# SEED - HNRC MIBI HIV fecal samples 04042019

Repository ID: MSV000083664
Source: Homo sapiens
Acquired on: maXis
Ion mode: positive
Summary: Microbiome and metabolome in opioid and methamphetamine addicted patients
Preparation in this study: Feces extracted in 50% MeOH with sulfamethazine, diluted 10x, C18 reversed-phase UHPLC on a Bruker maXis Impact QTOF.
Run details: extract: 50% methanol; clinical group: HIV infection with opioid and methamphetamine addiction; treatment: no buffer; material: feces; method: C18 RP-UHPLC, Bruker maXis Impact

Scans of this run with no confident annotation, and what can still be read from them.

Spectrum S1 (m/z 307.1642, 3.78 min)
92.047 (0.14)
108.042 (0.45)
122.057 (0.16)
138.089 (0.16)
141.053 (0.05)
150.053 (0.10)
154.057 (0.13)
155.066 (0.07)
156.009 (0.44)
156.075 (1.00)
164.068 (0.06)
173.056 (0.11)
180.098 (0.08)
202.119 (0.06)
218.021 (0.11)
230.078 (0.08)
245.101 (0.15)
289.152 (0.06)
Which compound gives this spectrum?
The ion is C16H23N2O4+. This scan alone may not settle the call.

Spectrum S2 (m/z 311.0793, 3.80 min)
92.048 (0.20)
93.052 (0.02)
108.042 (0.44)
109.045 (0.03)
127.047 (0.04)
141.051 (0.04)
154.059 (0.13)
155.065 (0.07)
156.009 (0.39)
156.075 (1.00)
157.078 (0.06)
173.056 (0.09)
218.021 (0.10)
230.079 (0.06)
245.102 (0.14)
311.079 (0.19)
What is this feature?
[M+H]+ of C12H14N4O4S, probably Sulfadimethoxine, COc1cc(NS(=O)(=O)c2ccc(N)cc2)nc(OC)n1. Estimated probability 0.79.
Assigned peaks: 311.079: precursor | 245.102: C12H13N4O2+ loss of H2O2S | 218.021: C6H8N3O4S+ (*S(=O)(=O)Nc1cc(OC)nc(OC)n1) | 156.075: C6H10N3O2+ (*Nc1cc(OC)nc(OC)n1) | 156.009: C6H6NO2S+ (*S(=O)(=O)c1ccc(N)cc1) | 154.059: C6H8N3O2+ (*Nc1cc(OC)nc(OC)n1) | 108.042: C6H6NO+ | 92.048: C6H6N+ (*c1ccc(N)cc1)
Possible structures for C12H14N4O4S [M+H]+ (probability): Sulfadimethoxine, COc1cc(NS(=O)(=O)c2ccc(N)cc2)nc(OC)n1: 0.79 | sulphamoprine, COc1cc(OC)nc(NS(=O)(=O)c2ccc(N)cc2)n1: 0.09 | Sulfadoxine, COc1ncnc(NS(=O)(=O)c2ccc(N)cc2)c1OC: 0.05 | not listed: 0.07

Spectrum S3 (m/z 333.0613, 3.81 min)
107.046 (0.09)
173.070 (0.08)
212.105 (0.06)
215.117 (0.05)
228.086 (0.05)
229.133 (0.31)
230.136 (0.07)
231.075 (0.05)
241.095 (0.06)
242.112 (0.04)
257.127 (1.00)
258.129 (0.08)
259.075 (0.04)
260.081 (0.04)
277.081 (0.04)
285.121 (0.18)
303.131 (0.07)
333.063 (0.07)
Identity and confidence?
The ion is C12H14N4NaO4S+. This ion alone may not settle the call. Much of the strong signal is not assigned to this ion.

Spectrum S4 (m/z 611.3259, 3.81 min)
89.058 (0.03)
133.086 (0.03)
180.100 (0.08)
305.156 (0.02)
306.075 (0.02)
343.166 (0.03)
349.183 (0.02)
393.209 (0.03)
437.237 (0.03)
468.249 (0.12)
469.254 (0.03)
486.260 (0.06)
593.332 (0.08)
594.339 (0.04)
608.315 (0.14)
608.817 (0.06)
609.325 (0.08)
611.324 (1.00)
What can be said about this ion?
Small ions: 89.058 C4H9O2+.

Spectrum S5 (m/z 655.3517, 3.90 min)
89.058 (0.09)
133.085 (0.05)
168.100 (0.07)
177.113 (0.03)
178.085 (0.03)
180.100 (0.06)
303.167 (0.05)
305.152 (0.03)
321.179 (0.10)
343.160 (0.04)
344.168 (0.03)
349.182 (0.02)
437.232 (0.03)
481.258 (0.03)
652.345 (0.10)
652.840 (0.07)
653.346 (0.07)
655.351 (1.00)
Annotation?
Small ions: 89.058 C4H9O2+.

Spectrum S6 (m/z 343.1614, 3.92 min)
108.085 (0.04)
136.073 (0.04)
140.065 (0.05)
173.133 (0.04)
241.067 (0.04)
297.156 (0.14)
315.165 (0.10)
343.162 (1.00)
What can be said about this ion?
Tentative composition C17H24N2NaO4+. Estimated probability 0.50.
Assigned peaks: 343.162: precursor | 315.165: C16H24N2NaO3+ loss of CO | 297.156: C16H22N2NaO2+ loss of CH2O2 | 140.065: C5H11NNaO2+

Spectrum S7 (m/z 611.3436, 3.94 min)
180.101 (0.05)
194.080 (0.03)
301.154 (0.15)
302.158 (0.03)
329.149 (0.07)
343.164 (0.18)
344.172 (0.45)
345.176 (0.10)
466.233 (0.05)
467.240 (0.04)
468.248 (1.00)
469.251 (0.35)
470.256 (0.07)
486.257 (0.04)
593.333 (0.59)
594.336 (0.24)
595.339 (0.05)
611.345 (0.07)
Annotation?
Tentative composition C33H47N4O7+. This ion alone may not settle the call. Estimated probability 0.59.
Assigned peaks: 611.345: precursor | 593.333: C33H45N4O6+ loss of H2O | 344.172: C22H22N3O+ | 180.101: C10H14NO2+

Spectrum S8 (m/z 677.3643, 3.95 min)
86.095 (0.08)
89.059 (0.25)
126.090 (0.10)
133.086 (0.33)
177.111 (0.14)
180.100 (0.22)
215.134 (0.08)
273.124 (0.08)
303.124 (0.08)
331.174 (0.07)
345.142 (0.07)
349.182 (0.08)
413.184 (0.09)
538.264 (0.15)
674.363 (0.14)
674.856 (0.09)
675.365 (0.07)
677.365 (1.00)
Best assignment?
Small ions: 89.059 C4H9O2+, 86.095 C5H12N+.

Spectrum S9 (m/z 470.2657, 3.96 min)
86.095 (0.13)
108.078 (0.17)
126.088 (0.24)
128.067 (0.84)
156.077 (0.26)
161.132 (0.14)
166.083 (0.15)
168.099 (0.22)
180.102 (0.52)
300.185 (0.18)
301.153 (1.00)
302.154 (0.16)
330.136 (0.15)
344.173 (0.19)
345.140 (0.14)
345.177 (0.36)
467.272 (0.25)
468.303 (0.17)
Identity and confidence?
Small ions: 86.095 C5H12N+.

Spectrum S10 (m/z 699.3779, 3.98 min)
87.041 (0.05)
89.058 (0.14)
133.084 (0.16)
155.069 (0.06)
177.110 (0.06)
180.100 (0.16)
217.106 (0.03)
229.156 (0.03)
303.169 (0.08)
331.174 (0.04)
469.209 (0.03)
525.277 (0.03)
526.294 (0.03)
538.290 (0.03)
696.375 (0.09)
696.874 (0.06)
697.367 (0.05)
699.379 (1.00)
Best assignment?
Small ions: 89.058 C4H9O2+.

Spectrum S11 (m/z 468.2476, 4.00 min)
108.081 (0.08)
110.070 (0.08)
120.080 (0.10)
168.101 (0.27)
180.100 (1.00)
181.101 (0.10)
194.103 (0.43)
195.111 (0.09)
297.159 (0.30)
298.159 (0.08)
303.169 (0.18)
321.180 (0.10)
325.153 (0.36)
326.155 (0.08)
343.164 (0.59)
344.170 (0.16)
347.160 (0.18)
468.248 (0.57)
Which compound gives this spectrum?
Tentative composition C26H34N3O5+. This scan alone may not settle the call. Estimated probability 0.75.
Assigned peaks: 468.248: precursor | 195.111: C10H15N2O2+ | 180.100: C10H14NO2+ | 168.101: C9H14NO2+ | 120.080: C8H10N+ | 110.070: C5H8N3+ | 108.081: C7H10N+

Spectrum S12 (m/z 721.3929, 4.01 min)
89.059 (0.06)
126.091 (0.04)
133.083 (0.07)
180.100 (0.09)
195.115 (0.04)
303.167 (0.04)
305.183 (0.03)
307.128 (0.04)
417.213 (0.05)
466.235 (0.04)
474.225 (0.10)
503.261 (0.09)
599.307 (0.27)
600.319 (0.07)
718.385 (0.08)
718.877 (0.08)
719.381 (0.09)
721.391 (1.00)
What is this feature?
Tentative composition C43H53N4O6+. This scan alone may not settle the call. Estimated probability 0.73.
Assigned peaks: 721.391: precursor | 600.319: C39H42N3O3+ | 474.225: C29H32NO5+ | 466.235: C31H32NO3+ | 305.183: C17H25N2O3+ | 303.167: C17H23N2O3+ | 195.115: C15H15+ | 180.100: C10H14NO2+ | 126.091: C7H12NO+

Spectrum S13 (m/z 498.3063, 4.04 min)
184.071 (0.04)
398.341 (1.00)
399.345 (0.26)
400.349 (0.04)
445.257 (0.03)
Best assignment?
Tentative composition C26H44NO8+. This scan alone may not settle the call. Much of the strong signal is not assigned to this ion.

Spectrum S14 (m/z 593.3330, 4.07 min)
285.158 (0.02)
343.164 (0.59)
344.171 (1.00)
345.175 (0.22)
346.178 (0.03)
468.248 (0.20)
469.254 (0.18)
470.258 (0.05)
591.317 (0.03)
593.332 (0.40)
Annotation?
C33H45N4O6+; most likely C33H44N4O6 as [M+H]+. No structure assigned. Class: Tetrapyrroles and derivatives. Estimated probability 0.88.
Assigned peaks: 593.332: precursor | 469.254: C28H37O6+ | 344.171: C22H22N3O+
Possible structures for C33H44N4O6 [M+H]+ (probability): CCC1=C(C)C(=O)NC1CC1=NC(=Cc2[nH]c(CC3NC(=O)C(CC)C3C)c(C)c2CCC(=O)O)C(CCC(=O)O)=C1C (in silico): 0.12 | CCC=C(C)C(Cc1[nH]c(C=C2N=C(CC3NC(=O)C(C)=C3CC)C(C)=C2CCC(=O)O)c(CCC(=O)O)c1C)NC=O: 0.04 | not listed: 0.84

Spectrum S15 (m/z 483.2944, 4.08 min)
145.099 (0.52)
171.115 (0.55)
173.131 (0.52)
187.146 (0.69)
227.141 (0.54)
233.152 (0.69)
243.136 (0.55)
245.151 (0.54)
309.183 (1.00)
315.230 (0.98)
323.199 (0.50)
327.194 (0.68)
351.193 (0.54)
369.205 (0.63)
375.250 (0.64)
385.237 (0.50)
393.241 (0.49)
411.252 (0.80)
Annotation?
Tentative composition C26H43O8+. Estimated probability 0.54.
Assigned peaks: 411.252: C26H35O4+ loss of H8O4 | 385.237: C24H33O4+ loss of C2H10O4 | 375.250: C23H35O4+ | 369.205: C23H29O4+ | 351.193: C23H27O3+ | 327.194: C14H31O8+ | 315.230: C21H31O2+ | 245.151: C16H21O2+ | 243.136: C16H19O2+ | 233.152: C15H21O2+ | 227.141: C16H19O+ | 187.146: C14H19+ | 173.131: C13H17+ | 171.115: C13H15+ | 145.099: C11H13+

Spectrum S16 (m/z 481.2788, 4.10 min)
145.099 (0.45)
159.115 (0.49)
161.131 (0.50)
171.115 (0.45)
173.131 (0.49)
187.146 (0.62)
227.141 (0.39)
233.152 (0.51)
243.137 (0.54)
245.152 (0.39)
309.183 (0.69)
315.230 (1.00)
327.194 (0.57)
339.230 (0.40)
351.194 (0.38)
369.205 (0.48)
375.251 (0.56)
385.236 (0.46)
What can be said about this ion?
Tentative composition C26H41O8+. Estimated probability 0.76.
Assigned peaks: 385.236: C24H33O4+ loss of C2H8O4 | 375.251: C23H35O4+ | 369.205: C23H29O4+ | 339.230: C23H31O2+ | 315.230: C21H31O2+ | 245.152: C16H21O2+ | 243.137: C16H19O2+ | 233.152: C15H21O2+ | 227.141: C16H19O+ | 187.146: C14H19+ | 173.131: C13H17+ | 171.115: C13H15+ | 161.131: C12H17+ | 159.115: C12H15+ | 145.099: C11H13+

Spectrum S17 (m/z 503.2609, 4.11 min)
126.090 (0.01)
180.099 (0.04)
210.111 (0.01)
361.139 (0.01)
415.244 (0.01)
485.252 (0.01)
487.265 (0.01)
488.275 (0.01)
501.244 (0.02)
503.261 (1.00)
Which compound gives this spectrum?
Tentative composition C26H40NaO8+. This ion alone may not settle the call.

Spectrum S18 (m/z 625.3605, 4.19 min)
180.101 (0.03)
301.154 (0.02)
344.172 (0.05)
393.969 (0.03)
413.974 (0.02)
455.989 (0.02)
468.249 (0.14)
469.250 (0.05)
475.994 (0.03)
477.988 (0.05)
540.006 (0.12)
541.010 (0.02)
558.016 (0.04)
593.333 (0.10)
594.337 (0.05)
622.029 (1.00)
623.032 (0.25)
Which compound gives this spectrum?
The ion is C34H49N4O7+. This scan alone may not settle the call. Much of the strong signal is not assigned to this ion.

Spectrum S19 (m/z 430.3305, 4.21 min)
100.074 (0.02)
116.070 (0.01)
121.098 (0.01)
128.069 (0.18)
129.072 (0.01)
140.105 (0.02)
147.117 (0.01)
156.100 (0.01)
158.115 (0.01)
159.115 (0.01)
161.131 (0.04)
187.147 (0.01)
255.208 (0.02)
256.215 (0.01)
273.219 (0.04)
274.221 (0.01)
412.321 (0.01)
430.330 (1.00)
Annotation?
C27H44NO3+; most likely C27H43NO3 as [M+H]+. No structure assigned. Estimated probability 0.88.
Assigned peaks: 430.330: precursor | 273.219: C19H29O+ | 255.208: C19H27+ | 161.131: C12H17+ | 158.115: C8H16NO2+ | 156.100: C8H14NO2+ | 140.105: C8H14NO+ | 128.069: C6H10NO2+ | 100.074: C5H10NO+

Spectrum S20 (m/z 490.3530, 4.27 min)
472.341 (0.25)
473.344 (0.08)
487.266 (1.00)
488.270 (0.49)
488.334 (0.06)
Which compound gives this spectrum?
Tentative composition C29H48NO5+. This scan alone may not settle the call. Much of the strong signal is not assigned to this ion.

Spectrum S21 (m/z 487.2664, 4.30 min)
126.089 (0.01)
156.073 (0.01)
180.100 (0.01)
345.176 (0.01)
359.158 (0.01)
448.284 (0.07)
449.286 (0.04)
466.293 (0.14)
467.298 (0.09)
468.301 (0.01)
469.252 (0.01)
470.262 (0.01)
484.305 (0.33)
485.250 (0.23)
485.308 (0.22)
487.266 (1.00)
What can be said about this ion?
The ion is C26H40NaO7+. This ion alone may not settle the call.

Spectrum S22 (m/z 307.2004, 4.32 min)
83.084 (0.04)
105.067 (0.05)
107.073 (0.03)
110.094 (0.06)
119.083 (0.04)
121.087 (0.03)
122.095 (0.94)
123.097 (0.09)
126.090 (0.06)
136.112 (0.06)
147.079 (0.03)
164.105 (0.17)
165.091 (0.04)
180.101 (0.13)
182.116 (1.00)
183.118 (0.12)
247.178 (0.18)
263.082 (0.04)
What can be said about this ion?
Tentative composition C17H27N2O3+. Estimated probability 0.51.
Assigned peaks: 247.178: C15H23N2O+ loss of C2H4O2 | 182.116: C10H16NO2+ | 180.101: C10H14NO2+ | 164.105: C10H14NO+ | 136.112: C9H14N+ | 126.090: C7H12NO+ | 122.095: C8H12N+ | 110.094: C7H12N+ | 105.067: C8H9+ | 83.084: C6H11+

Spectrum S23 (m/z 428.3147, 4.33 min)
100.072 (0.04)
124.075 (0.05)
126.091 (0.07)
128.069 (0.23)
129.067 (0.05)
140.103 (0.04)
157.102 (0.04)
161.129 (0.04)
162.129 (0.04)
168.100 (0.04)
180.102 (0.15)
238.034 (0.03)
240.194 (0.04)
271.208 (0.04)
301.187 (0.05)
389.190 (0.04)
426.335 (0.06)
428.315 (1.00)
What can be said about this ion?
C27H42NO3+; most likely C27H41NO3 as [M+H]+. No structure assigned. This scan alone may not settle the call. Estimated probability 0.81.
Assigned peaks: 428.315: precursor | 240.194: C14H26NO2+ | 180.102: C10H14NO2+ | 168.100: C9H14NO2+ | 161.129: C12H17+ | 129.067: C10H9+ | 128.069: C6H10NO2+ | 126.091: C7H12NO+ | 124.075: C7H10NO+
Possible structures for C27H41NO3 [M+H]+ (probability): Cc1cnc(C(C)C2C(O)CC3C4CCC5CC(O)CCC5(C)C4CCC32C)c(O)c1 (in silico): 0.13 | not listed: 0.87

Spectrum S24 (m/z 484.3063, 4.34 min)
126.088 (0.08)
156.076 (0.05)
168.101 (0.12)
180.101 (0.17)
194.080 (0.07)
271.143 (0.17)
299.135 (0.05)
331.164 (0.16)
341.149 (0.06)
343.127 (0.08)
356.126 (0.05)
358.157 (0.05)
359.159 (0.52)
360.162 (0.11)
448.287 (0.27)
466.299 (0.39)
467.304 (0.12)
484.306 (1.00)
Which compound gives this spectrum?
Tentative composition C26H46NO5S+.

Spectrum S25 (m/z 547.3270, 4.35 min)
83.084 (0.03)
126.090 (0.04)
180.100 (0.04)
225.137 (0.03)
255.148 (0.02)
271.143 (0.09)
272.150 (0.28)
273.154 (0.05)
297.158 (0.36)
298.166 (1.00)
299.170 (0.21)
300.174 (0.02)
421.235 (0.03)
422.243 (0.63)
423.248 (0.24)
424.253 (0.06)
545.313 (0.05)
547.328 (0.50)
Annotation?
C32H43N4O4+; most likely C32H42N4O4 as [M+H]+. No structure assigned. This scan alone may not settle the call. Estimated probability 0.72.
Assigned peaks: 547.328: precursor | 180.100: C10H14NO2+ | 126.090: C7H12NO+
